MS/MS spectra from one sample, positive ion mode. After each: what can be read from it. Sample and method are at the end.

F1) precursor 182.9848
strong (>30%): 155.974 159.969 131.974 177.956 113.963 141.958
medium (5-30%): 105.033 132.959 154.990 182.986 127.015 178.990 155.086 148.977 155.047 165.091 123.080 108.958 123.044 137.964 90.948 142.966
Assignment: Reads as inorganic or metal-containing ion. Confidence 0.80. tR 14.9 min.

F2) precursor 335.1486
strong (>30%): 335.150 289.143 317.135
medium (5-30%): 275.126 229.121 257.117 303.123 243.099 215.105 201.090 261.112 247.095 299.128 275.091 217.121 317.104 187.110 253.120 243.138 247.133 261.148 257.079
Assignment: Mass differences fit CH2O2 to 289.143, C2H4O2 to 275.126, C2H2O3 to 261.148. tR 15.9 min.

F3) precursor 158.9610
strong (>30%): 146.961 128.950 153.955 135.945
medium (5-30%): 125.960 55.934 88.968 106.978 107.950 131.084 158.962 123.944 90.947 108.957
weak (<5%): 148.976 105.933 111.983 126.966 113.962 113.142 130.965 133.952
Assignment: Reads as inorganic or metal-containing ion. Confidence 0.80. tR 15.6 min.

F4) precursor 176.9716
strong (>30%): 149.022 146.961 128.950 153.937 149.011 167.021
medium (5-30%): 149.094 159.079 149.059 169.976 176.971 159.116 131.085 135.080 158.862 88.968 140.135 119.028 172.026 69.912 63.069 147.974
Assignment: Reads as metal adduct ion. This scan alone may not settle the call. Confidence 0.75. tR 14.8 min.

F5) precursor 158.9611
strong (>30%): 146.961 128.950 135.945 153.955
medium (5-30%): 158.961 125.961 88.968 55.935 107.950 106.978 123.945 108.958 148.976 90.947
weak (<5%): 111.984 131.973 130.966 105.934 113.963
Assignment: Reads as inorganic or metal-containing ion. Confidence 0.80. tR 14.8 min.

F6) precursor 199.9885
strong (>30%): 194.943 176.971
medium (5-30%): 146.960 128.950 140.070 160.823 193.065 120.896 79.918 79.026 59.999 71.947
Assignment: Reads as inorganic or metal-containing ion. Confidence 0.80. tR 14.7 min.

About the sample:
Source given for the study: environmental samples
Mass spectrometer: Q Exactive
Study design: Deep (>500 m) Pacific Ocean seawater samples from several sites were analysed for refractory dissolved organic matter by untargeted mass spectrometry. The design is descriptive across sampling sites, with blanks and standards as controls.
Material: deep seawater dissolved organic matter
Setting: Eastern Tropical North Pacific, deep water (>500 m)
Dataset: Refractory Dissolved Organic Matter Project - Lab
Keywords: dissolved organic matter
